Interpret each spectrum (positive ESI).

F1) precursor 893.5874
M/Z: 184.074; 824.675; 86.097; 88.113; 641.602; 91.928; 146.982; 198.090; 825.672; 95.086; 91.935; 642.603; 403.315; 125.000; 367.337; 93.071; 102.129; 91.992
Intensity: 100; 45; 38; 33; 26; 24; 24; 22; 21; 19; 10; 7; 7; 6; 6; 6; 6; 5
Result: Fragments with one fitting formula: 102.129 C6H16N+, 95.086 C7H11+, 93.071 C7H9+, 88.113 C5H14N+, 86.097 C5H12N+. tR 858 s.

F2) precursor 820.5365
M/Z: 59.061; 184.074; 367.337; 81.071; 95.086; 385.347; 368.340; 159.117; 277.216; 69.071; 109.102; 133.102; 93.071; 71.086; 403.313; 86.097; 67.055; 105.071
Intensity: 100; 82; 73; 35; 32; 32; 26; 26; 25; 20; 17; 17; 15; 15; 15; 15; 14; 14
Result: Fragments with one fitting formula: 109.102 C8H13+, 105.071 C8H9+, 95.086 C7H11+, 93.071 C7H9+, 86.097 C5H12N+, 81.071 C6H9+, 71.086 C5H11+, 69.071 C5H9+, 67.055 C5H7+, 59.061 C2H7N2+. tR 858 s.

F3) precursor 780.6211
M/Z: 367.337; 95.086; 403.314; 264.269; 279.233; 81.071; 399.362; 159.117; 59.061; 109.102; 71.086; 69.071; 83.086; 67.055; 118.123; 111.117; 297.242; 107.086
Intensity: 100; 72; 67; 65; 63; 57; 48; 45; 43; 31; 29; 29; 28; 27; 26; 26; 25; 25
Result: Fragments with one fitting formula: 118.123 C6H16NO+, 111.117 C8H15+, 109.102 C8H13+, 107.086 C8H11+, 95.086 C7H11+, 83.086 C6H11+, 81.071 C6H9+, 71.086 C5H11+, 69.071 C5H9+, 67.055 C5H7+, 59.061 C2H7N2+. tR 859 s.

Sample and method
Species: Homo sapiens
Instrument: Q-Exactive
Preparation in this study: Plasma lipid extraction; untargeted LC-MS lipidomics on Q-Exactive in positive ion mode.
Method: positive mode LC-MS, Q-Exactive
Material: plasma
Clinical group: normal control
Study: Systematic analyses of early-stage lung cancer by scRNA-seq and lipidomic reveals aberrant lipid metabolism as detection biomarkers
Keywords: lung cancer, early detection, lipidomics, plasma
